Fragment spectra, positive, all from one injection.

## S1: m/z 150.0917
150.092:100.0 "C9H12NO+ precursor" | 128.020:13.2 | 105.070:8.7 "C8H9+ loss of CH3NO" | 110.009:5.9 | 108.081:4.6 "C7H10N+ loss of C2H2O" | 82.014:3.9 | 100.024:3.5 | 105.034:3.5 "C7H5O+ loss of C2H7N" | 122.097:3.0 "C8H12N+ loss of CO" | 123.092:3.0.
The ion is C9H12NO+. It comes off at 2.7 min.

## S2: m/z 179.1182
179.118:100.0 "C10H15N2O+ precursor" | 162.128:10.9 | 151.123:5.2 "C9H15N2+ loss of CO" | 134.097:4.0 "C9H12N+ loss of CH3NO" | 120.081:3.2 "C8H10N+ loss of C2H5NO" | 164.095:2.6 "C9H12N2O+•" | 136.113:2.4 "C9H14N+ loss of HNCO" | 123.092:2.1 "C7H11N2+ loss of C3H4O" | 70.066:2.1 "C4H8N+" | 162.091:1.9 "C10H12NO+ loss of NH3".
The ion is C10H15N2O+. It comes off at 2.6 min.

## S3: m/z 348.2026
169.086:100.0 "C9H13O3+" | 109.065:29.6 "C7H9O+" | 123.081:10.9 "C8H11O+" | 101.060:9.8 "C5H9O2+" | 170.090:5.3 | 70.065:5.2 | 120.081:4.2 | 141.092:3.8 | 111.044:3.7 | 127.076:3.3.
Ion C16H30NO7+, likely [M+NH4]+ of C16H26O7; structure open. It comes off at 2.6 min.

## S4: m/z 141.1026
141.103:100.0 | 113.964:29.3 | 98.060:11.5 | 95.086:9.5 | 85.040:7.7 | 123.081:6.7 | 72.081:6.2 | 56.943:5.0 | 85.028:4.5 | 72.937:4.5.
Ion C7H13N2O+, likely [M+H]+ of C7H12N2O; structure open. It comes off at 2.6 min.

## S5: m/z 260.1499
131.050:100.0 "C9H7O+" | 179.107:49.0 "C11H15O2+ loss of CH7NO3" | 97.065:44.7 "C6H9O+" | 167.071:41.9 "C9H11O3+ loss of C3H11NO2" | 123.081:37.6 "C8H11O+" | 95.086:36.2 "C7H11+" | 137.096:33.1 "C9H13O+" | 165.091:32.5 "C10H13O2+ loss of C2H9NO3" | 207.103:31.6 "C12H15O3+ loss of 2 H2O + NH3" | 109.101:24.5 "C8H13+".
Ion C12H22NO5+, likely [M+NH4]+ of C12H18O5; structure open. It comes off at 2.7 min.

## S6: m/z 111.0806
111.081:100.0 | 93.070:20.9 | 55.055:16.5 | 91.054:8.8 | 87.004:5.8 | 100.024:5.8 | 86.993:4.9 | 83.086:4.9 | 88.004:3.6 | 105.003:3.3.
Neutral losses: H2O to 93.070, CO to 83.086. Small ions: 93.070 C7H9+, 83.086 C6H11+, 55.055 C4H7+. It comes off at 2.6 min.

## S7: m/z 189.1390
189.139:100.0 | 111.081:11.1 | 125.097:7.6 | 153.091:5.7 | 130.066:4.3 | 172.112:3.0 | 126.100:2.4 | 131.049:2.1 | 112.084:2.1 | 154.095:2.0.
Tentative composition C12H17N2+. A better scan would help confirm this. It comes off at 2.6 min.

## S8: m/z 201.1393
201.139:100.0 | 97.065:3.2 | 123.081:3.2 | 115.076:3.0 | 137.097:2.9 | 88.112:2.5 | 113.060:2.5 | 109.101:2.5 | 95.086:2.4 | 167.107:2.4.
Tentative composition C13H17N2+. A better scan would help confirm this. It comes off at 2.6 min.

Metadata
Organism: Homo sapiens
Acquired on: Q Exactive
Material: tooth crown (enamel and dentin)
Treatment: peroxymonosulfate bleaching
Method: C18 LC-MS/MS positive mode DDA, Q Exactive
Dataset: phase 3 300 human teeth samples
